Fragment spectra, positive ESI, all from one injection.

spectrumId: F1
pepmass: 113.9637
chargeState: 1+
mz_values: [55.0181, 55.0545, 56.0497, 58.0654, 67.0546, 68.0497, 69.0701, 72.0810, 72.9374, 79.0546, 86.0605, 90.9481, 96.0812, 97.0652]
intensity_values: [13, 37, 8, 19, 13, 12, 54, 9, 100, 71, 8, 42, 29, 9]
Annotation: Probably not a sample metabolite as such: iron adduct ion, FeC2H4NO+. A better scan would help confirm this. (p = 0.95). Eluted at 7.9 min.

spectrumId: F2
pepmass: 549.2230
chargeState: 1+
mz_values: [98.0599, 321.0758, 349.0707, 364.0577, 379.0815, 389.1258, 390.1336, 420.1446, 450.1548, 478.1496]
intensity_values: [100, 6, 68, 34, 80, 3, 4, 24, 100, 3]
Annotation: Tentative formulas, best first: C30H33N2O8+, score 0.20. By mass alone: 98.0599 C5H8NO+. Eluted at 7.7 min.

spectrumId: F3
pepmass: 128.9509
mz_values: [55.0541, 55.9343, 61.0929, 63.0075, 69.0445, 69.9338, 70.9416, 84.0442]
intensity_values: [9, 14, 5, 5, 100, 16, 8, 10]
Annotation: Best ion formula, uncertain: C2H3Cl2O2+. The call may need more than this one scan. Some main peaks are unassigned, so the spectrum may be mixed. Eluted at 8.0 min.

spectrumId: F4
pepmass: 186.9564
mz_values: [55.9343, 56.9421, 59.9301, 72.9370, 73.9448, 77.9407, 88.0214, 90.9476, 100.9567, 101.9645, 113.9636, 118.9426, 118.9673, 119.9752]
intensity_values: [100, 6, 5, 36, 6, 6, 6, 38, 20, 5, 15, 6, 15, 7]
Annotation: Reads as inorganic or metal-containing ion. (p = 0.80). Eluted at 7.9 min.

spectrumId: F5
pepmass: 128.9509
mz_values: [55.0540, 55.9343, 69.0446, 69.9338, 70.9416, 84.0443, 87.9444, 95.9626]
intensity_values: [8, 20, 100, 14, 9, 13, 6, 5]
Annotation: Best ion formula, uncertain: C2H3Cl2O2+. The call may need more than this one scan. Some main peaks are unassigned, so the spectrum may be mixed. Eluted at 7.8 min.

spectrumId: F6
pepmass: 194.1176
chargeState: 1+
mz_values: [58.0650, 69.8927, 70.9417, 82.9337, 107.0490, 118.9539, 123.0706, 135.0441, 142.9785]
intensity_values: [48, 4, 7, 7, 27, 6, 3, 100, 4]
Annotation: Tentatively (4-carboxyphenyl)methyl-trimethylazanium, C[N+](C)(C)Cc1ccc(C(=O)O)cc1 or a related isomer (C11H16NO2, [M]+). (p = 0.52). Eluted at 7.8 min.
Ranked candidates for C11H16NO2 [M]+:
- 47% (4-carboxyphenyl)methyl-trimethylazanium, C[N+](C)(C)Cc1ccc(C(=O)O)cc1
- 6% (3-carboxyphenyl)methyl-trimethylazanium, C[N+](C)(C)Cc1cccc(C(=O)O)c1
- 47% something else
Peak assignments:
- 135.0441: C8H7O2+ (loss of C3H9N)
- 107.0490: C7H7O+ (loss of C4H9NO)
- 58.0650: C3H8N+

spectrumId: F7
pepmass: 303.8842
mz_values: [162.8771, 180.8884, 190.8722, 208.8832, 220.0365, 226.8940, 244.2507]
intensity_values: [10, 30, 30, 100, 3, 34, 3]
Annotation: Reads as inorganic or metal-containing ion. (p = 0.80). Eluted at 7.8 min.

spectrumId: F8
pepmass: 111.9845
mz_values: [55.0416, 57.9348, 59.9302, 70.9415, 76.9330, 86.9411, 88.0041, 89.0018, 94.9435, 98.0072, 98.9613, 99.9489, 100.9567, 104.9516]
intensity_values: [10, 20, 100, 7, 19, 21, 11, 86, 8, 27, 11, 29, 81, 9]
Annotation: Reads as inorganic or metal-containing ion. (p = 0.80). Eluted at 7.8 min.

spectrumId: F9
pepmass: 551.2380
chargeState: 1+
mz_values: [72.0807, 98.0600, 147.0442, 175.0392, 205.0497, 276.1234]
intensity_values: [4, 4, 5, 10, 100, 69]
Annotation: Best ion formula, uncertain: C30H35N2O8+. Another ion of the same compound would help confirm this. (p = 0.56). Eluted at 7.7 min.
Peak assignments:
- 276.1234: C15H18NO4+
- 205.0497: C11H9O4+
- 175.0392: C10H7O3+
- 147.0442: C9H7O2+
- 72.0807: C4H10N+

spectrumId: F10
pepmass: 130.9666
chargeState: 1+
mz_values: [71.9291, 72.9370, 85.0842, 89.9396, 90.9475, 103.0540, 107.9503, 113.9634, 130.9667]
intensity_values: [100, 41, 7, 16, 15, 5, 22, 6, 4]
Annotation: Reads as inorganic or metal-containing ion. (p = 0.80). Eluted at 8.0 min.

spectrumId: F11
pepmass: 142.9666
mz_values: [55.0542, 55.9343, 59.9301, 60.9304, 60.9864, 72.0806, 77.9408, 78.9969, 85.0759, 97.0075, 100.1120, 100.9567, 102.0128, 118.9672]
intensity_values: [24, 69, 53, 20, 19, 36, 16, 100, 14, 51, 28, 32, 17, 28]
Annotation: Precursor loses C2H2O to 100.9567. Eluted at 7.8 min.

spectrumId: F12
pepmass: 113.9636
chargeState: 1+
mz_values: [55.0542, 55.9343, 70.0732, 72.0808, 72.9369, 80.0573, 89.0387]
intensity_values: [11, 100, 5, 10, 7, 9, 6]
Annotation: Unknown. Eluted at 7.8 min.

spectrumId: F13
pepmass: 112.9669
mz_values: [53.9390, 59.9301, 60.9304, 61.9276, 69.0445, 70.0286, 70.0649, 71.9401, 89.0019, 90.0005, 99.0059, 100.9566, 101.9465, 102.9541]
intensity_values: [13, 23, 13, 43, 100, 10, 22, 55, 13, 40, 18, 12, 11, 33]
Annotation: Reads as inorganic or metal-containing ion. (p = 0.80). Eluted at 7.8 min.

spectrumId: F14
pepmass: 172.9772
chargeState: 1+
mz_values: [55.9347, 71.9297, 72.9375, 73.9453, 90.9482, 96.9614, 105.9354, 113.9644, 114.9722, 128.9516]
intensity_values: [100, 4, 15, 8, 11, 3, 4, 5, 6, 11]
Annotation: Reads as inorganic or metal-containing ion. (p = 0.80). Eluted at 7.8 min.

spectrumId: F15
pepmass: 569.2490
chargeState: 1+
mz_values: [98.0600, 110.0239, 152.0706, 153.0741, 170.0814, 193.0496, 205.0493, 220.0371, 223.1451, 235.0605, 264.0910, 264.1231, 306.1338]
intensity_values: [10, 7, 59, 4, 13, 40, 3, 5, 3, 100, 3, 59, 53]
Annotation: By mass alone: 170.0814 C8H12NO3+, 152.0706 C8H10NO2+, 110.0239 C5H4NO2+, 98.0600 C5H8NO+. Eluted at 7.8 min.

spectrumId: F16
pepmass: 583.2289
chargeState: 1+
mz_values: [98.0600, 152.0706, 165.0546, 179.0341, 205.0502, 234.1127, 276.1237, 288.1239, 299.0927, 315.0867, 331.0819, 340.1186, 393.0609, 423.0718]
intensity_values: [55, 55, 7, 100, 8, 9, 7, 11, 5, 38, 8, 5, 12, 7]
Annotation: Best ion formula, uncertain: C30H35N2O10+. (p = 0.84). Eluted at 7.8 min.
Peak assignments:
- 423.0718: C22H15O9+
- 393.0609: C21H13O8+
- 340.1186: C19H18NO5+
- 331.0819: C17H15O7+
- 315.0867: C17H15O6+
- 288.1239: C16H18NO4+
- 276.1237: C15H18NO4+
- 234.1127: C13H16NO3+
- 205.0502: C11H9O4+
- 179.0341: C9H7O4+
- 165.0546: C9H9O3+
- 152.0706: C8H10NO2+
- 98.0600: C5H8NO+

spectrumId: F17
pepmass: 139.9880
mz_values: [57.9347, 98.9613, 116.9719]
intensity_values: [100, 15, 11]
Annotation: Reads as inorganic or metal-containing ion. (p = 0.80). Eluted at 7.7 min.

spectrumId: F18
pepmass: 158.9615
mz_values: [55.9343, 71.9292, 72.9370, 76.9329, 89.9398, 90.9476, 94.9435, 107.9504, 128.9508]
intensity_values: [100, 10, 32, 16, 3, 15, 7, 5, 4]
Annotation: Reads as inorganic or metal-containing ion. (p = 0.80). Eluted at 7.9 min.

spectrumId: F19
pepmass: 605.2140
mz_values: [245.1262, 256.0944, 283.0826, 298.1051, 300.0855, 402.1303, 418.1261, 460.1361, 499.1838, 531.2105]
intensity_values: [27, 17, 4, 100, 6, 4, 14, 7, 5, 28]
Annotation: Tentative formulas, best first: C32H33N2O10+, score 0.19. Eluted at 7.9 min.

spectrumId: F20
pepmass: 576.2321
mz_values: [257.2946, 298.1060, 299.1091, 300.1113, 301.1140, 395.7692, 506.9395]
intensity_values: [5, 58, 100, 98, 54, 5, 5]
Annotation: Tentative formulas, best first: C29H35N3NaO8+, score 0.11. Eluted at 7.9 min.

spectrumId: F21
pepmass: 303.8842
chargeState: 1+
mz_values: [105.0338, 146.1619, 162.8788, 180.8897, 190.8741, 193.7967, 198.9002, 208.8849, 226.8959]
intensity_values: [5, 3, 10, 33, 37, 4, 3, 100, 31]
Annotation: Reads as inorganic or metal-containing ion. (p = 0.80). Eluted at 7.8 min.

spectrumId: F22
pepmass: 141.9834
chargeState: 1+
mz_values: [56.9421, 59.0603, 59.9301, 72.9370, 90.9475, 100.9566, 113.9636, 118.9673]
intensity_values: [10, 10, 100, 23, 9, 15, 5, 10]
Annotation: Reads as inorganic or metal-containing ion. (p = 0.80). Eluted at 7.9 min.

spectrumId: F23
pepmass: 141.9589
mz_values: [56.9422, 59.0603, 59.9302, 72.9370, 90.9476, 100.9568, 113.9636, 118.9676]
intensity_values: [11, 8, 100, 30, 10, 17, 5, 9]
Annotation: Reads as inorganic or metal-containing ion. (p = 0.80). Eluted at 7.8 min.

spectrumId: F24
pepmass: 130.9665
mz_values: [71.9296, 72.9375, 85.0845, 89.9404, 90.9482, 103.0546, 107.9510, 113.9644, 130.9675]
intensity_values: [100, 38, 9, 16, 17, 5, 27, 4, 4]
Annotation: Reads as inorganic or metal-containing ion. (p = 0.80). Eluted at 7.9 min.

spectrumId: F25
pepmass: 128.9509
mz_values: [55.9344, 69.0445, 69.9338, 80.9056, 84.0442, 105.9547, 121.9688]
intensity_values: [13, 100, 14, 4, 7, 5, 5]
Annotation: Best ion formula, uncertain: C2H3Cl2O2+. The call may need more than this one scan. Some main peaks are unassigned, so the spectrum may be mixed. Eluted at 7.9 min.

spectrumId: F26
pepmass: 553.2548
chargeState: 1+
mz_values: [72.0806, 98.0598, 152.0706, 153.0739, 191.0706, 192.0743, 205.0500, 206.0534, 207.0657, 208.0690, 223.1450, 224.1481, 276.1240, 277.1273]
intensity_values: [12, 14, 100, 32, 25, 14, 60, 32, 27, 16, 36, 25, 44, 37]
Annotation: By mass alone: 152.0706 C8H10NO2+, 98.0598 C5H8NO+, 72.0806 C4H10N+. Eluted at 7.8 min.

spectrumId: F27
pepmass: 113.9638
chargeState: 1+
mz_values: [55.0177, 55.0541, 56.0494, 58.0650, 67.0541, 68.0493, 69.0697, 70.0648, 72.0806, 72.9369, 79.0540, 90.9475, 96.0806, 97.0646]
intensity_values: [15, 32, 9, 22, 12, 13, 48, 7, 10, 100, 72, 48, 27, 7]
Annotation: Unassigned. Eluted at 7.9 min.

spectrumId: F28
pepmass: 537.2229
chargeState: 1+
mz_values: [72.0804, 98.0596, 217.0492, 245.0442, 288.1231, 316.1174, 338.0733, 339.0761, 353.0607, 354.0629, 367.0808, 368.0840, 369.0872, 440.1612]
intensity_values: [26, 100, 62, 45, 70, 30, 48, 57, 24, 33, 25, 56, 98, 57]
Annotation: Likely formula C29H32N2O8 ([M+H]+, ion C29H33N2O8+). A better scan would help confirm this. (p = 0.74). Eluted at 7.7 min.
Peak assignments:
- 440.1612: C28H24O5+•
- 367.0808: C20H15O7+
- 338.0733: C14H14N2O8+•
- 316.1174: C17H18NO5+
- 288.1231: C16H18NO4+
- 245.0442: C13H9O5+
- 217.0492: C12H9O4+
- 98.0596: C5H8NO+
- 72.0804: C4H10N+

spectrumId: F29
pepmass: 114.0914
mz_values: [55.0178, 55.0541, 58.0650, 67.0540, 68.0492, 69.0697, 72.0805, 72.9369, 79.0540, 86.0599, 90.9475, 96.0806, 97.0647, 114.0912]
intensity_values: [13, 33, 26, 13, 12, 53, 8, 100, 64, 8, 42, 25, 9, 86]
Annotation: Likely formula C6H11NO ([M+H]+, ion C6H12NO+). (p = 0.79). Eluted at 7.8 min.
Ranked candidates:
- 12% Caprolactam, OC1=NCCCCC1 as [M+H]+
- 4% Aminocaproic acid, NCCCCCC(=O)O as [M+H-H2O]+
- 4% Leucine, CC(C)CC(N)C(=O)O as [M+H-H2O]+
- 3% 3-iminohexan-2-one, CCCC(=N)C(C)=O as [M+H]+
- 77% something else
Peak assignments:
- 114.0912: C6H12NO+ (precursor)
- 97.0647: C6H9O+ (loss of NH3)
- 96.0806: C6H10N+ (loss of H2O)
- 86.0599: C4H8NO+ (loss of C2H4)
- 79.0540: C6H7+ (loss of H2O + NH3)
- 72.0805: C4H10N+ (loss of C2H2O)
- 69.0697: C5H9+ (loss of CH3NO)
- 68.0492: C4H6N+ (loss of C2H6O)
- 67.0540: C5H7+ (loss of CH5NO)
- 58.0650: C3H8N+ (loss of C3H4O)
- 55.0541: C4H7+ (loss of C2H5NO)
- 55.0178: C3H3O+ (loss of C3H9N)

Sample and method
Organism or sample type: Piper
Instrument: Orbitrap ID-X
Preparation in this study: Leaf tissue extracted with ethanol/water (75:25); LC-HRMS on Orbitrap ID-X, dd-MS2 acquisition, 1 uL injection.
This injection: extract: ethanol/water 75:25; material: leaf; method: LC-HRMS Orbitrap ID-X, dd-MS2, 1 uL injection
Dataset: Piper Plants LC-HRMS Screening
Keywords: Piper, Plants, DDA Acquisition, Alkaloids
